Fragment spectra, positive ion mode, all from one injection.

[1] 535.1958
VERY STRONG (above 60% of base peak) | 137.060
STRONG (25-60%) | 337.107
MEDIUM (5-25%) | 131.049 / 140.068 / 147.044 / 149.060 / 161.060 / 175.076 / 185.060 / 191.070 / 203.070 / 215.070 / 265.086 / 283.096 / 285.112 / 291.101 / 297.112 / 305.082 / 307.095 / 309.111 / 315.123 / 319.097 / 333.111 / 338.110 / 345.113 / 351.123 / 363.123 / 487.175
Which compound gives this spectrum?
Assigned ions: 351.123 C21H19O5+, 337.107 C20H17O5+, 161.060 C10H9O2+, 137.060 C8H9O2+. C30H31O9+; most likely C30H30O9 as [M+H]+. No structure assigned. Confidence 0.83. RT = 3.3 min.
Chance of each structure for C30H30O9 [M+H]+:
- COc1cc(C2Oc3c(OC)cc(C4Oc5c(OC)cc(C=CC=O)cc5C4CO)cc3C2CO)ccc1O: 0.43
- not listed: 0.57

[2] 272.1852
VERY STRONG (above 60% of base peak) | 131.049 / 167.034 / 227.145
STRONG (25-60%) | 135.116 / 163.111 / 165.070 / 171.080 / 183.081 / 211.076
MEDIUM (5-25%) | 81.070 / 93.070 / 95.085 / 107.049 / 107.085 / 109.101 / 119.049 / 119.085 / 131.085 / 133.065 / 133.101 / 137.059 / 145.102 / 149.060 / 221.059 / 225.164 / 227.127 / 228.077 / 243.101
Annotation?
The ion is C14H26NO4+. This scan alone may not settle the call. Confidence 0.96. RT = 3.3 min

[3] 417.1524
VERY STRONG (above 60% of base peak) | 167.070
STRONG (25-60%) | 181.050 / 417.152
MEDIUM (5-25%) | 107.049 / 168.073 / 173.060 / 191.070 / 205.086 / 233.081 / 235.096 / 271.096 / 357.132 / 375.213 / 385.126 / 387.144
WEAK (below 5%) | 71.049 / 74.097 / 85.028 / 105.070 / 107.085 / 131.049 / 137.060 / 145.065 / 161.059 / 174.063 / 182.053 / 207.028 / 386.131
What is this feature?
Tentatively Ciwujiatone, COc1cc(C(=O)C2COC(c3cc(OC)c(O)c(OC)c3)C2CO)cc(OC)c1O (C22H26O9, [M+H-H2O]+). Confidence 0.55. RT = 3.4 min.
Chance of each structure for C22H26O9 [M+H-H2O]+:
- Ciwujiatone, COc1cc(C(=O)C2COC(c3cc(OC)c(O)c(OC)c3)C2CO)cc(OC)c1O: 0.55
- COc1cc(C2OCC3C2COC3(O)c2cc(OC)c(O)c(OC)c2)cc(OC)c1O (in silico): 0.03
- not listed: 0.42

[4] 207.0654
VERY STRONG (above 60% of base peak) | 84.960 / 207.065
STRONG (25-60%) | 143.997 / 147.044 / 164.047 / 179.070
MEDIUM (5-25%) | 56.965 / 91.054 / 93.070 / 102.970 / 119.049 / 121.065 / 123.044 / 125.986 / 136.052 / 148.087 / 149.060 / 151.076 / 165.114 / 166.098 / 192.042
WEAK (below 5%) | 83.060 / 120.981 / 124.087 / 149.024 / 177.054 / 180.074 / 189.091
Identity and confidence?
Assigned ions: 179.070 C10H11O3+, 147.044 C9H7O2+. Best ion formula, uncertain: C11H11O4+. Confidence 0.81. RT = 3.4 min

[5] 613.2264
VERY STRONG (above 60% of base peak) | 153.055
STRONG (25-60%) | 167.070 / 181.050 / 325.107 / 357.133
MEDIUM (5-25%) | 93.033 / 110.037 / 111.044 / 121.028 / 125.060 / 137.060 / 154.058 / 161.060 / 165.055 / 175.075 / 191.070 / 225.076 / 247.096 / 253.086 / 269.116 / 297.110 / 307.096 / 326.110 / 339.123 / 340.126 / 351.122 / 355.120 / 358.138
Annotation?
C32H37O12+; most likely C32H36O12 as [M+H]+. No structure assigned. Confidence 0.81. RT = 3.4 min.
Chance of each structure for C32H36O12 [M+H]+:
- COc1cc(C(=O)C(CO)Oc2c(OC)cc(C3Oc4c(OC)cc(C=CCO)cc4C3CO)cc2OC)cc(OC)c1O (in silico): 0.15
- not listed: 0.85

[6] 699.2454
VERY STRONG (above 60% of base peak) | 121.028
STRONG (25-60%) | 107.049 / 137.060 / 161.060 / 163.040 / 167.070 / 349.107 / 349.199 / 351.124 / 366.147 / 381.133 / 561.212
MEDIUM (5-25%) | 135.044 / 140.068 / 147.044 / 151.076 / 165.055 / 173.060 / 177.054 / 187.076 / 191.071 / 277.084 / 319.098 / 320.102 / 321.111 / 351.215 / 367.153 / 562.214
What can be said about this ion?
Tentative formulas, best first: C27H43N2O19+, score 0.45. Low-mass fragments fit 151.076 C9H11O2+, 107.049 C7H7O+. RT = 3.4 min

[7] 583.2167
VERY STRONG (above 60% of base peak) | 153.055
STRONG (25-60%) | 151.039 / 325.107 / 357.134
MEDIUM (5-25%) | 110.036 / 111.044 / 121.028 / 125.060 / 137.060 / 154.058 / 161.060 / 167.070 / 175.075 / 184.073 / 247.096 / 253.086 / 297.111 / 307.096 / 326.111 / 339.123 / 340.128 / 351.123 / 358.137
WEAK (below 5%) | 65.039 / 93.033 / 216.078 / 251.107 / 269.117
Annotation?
Assigned ions: 357.134 C20H21O6+, 325.107 C19H17O5+, 153.055 C8H9O3+, 151.039 C8H7O3+. Best ion formula, uncertain: C31H35O11+. Confidence 0.81. RT = 3.4 min

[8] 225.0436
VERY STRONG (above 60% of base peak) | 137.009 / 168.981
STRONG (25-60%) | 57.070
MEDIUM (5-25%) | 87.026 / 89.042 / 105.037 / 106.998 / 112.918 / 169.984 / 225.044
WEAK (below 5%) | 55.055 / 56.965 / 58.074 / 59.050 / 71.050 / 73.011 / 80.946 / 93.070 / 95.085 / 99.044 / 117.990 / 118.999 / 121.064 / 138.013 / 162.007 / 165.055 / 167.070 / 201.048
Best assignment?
Fragments: 168.981 C4H9OS3+, 137.009 C4H9OS2+, 106.998 C3H7S2+, 89.042 C4H9S+, 87.026 C4H7S+, 57.070 C4H9+. Best ion formula, uncertain: C8H17OS3+. Confidence 0.68. RT = 3.4 min.
Chance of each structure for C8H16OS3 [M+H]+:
- CC1(C)CS(=O)CC(C)(C)SS1 (in silico): 0.08
- Foetisulfide A, CCC(C)SSCC=C[S+](C)[O-]: 0.05
- CC1(C)CS(=O)C(C)(C)CSS1 (in silico): 0.04
- CC1(C)CSSCC(C)(C)S1=O (in silico): 0.03
- not listed: 0.80

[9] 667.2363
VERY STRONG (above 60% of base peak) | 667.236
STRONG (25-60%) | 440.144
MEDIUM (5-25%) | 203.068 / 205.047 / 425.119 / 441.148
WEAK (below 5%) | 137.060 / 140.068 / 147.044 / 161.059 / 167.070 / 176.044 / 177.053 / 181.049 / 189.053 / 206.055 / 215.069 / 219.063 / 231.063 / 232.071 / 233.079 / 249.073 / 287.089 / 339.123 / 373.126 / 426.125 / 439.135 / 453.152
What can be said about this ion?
[M+Na]+ of C33H40O13; a weak lead is COc1cc(C(O)C(CO)Oc2c(OC)cc(C3OCC4C(c5cc(OC)c(O)c(OC)c5)OCC34)cc2OC)cc(OC)c1O or something close to it. Class: Furanoid lignans. Confidence 0.52. RT = 3.4 min.
Chance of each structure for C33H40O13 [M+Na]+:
- COc1cc(C(O)C(CO)Oc2c(OC)cc(C3OCC4C(c5cc(OC)c(O)c(OC)c5)OCC34)cc2OC)cc(OC)c1O: 0.32
- COc1cc(C2OCC3C(c4cc(OC)c(OC(CO)C(O)c5ccc(OC)c(O)c5OC)c(OC)c4)OCC23)cc(OC)c1O: 0.21
- not listed: 0.47

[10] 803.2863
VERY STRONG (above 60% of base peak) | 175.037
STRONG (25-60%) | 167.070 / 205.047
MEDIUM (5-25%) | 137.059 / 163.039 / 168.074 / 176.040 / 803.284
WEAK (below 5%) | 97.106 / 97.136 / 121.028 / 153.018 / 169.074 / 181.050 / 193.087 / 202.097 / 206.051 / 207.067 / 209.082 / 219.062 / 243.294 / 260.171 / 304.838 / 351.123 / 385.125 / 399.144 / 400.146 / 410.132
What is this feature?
C41H48NaO15+; most likely C41H48O15 as [M+Na]+. No structure assigned. This scan alone may not settle the call. Confidence 0.81. RT = 3.4 min.
Chance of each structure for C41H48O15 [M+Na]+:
- COc1cc(C(O)C(CO)Oc2ccc(C(O)C(CO)Oc3c(OC)cc(C4Oc5c(OC)cc(C=CCO)cc5C4CO)cc3OC)cc2OC)ccc1O (in silico): 0.17
- not listed: 0.83

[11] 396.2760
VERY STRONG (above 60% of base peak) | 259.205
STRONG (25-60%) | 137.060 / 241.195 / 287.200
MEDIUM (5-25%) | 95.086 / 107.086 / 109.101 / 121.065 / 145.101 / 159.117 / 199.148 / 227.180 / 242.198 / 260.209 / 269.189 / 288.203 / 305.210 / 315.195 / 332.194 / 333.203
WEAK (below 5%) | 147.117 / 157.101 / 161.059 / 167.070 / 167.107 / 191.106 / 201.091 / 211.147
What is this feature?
Tentative formulas, best first: C22H38NO5+, score 0.09. Low-mass fragments fit 159.117 C12H15+, 145.101 C11H13+, 109.101 C8H13+, 107.086 C8H11+, 95.086 C7H11+. RT = 3.4 min

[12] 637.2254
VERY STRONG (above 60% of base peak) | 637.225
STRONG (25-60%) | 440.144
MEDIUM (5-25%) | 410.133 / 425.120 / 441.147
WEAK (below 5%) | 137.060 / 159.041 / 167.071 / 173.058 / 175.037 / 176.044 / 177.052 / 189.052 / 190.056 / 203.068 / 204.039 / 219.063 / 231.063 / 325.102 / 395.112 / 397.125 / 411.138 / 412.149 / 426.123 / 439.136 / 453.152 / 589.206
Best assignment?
Fragment formulas: 425.120 C21H22NaO8+, 189.052 C9H10NaO3+. [M+Na]+ of C32H38O12; a weak lead is COc1ccc(C(O)C(CO)Oc2c(OC)cc(C3OCC4C(c5cc(OC)c(O)c(OC)c5)OCC34)cc2OC)cc1O or something close to it. Confidence 0.52. RT = 3.4 min.
Chance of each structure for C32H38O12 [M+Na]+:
- buddlenol C, COc1cc(C(O)C(CO)Oc2c(OC)cc(C3OCC4C(c5cc(OC)c(O)c(OC)c5)OCC34)cc2OC)ccc1O: 0.30
- COc1cc(C(O)C(OC)Oc2c(OC)cc(C3OCC4C(c5cc(OC)c(O)c(OC)c5)OCC34)cc2OC)ccc1O: 0.11
- COc1cc(C2OCC3C(c4cc(OC)c(OC(CO)C(O)c5cccc(O)c5OC)c(OC)c4)OCC23)cc(OC)c1O: 0.07
- COc1ccc(C(O)C(CO)Oc2c(OC)cc(C3OCC4C(c5cc(OC)c(O)c(OC)c5)OCC34)cc2OC)cc1O: 0.07
- COc1cc(C(O)C(CO)Oc2c(OC)cc(C3OC(c4cc(OC)c(O)c(OC)c4)C4COCC34)cc2OC)ccc1O: 0.03
- not listed: 0.42

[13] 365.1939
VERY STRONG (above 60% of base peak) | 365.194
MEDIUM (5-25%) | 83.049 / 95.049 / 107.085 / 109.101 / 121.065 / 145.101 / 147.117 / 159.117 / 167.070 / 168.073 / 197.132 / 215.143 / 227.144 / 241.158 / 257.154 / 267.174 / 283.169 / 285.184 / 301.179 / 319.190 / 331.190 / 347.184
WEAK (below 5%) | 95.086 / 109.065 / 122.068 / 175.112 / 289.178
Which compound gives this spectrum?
C20H29O6+; most likely C20H28O6 as [M+H]+. No structure assigned. This scan alone may not settle the call. Confidence 0.77. RT = 3.5 min

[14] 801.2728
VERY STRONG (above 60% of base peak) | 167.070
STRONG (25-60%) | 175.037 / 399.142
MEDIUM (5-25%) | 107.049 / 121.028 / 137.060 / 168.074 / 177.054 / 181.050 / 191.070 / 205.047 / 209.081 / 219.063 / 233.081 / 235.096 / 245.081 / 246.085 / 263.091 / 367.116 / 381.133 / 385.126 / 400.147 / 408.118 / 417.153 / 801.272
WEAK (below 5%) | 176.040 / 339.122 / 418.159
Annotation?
Tentatively COc1cc(C(O)C(CO)Oc2ccc(C(O)C(CO)Oc3c(OC)cc(C4Oc5c(OC)cc(C=CC=O)cc5C4CO)cc3OC)cc2OC)ccc1O (C41H46O15, [M+Na]+). This scan alone may not settle the call. Confidence 0.57. RT = 3.5 min.
Chance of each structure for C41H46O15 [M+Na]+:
- COc1cc(C(O)C(CO)Oc2ccc(C(O)C(CO)Oc3c(OC)cc(C4Oc5c(OC)cc(C=CC=O)cc5C4CO)cc3OC)cc2OC)ccc1O: 0.57
- not listed: 0.43

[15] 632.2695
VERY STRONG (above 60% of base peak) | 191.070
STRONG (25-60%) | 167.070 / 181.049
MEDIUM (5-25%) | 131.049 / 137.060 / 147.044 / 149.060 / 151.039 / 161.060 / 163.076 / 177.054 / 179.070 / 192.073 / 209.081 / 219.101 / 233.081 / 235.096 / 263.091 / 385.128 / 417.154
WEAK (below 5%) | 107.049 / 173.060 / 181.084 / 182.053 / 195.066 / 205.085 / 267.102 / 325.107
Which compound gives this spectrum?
[M+NH4]+ of C32H38O12; a weak lead is buddlenol C, COc1cc(C(O)C(CO)Oc2c(OC)cc(C3OCC4C(c5cc(OC)c(O)c(OC)c5)OCC34)cc2OC)ccc1O or something close to it. Confidence 0.52. RT = 3.5 min

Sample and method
Sample origin: Mus musculus
Instrument: Q Exactive
Preparation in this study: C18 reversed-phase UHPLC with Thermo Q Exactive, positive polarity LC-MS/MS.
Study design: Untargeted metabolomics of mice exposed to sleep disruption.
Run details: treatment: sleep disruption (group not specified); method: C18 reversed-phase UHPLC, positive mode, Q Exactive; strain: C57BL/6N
Title: ONR MouseStudy
Tags: Sleep disruption
Accession: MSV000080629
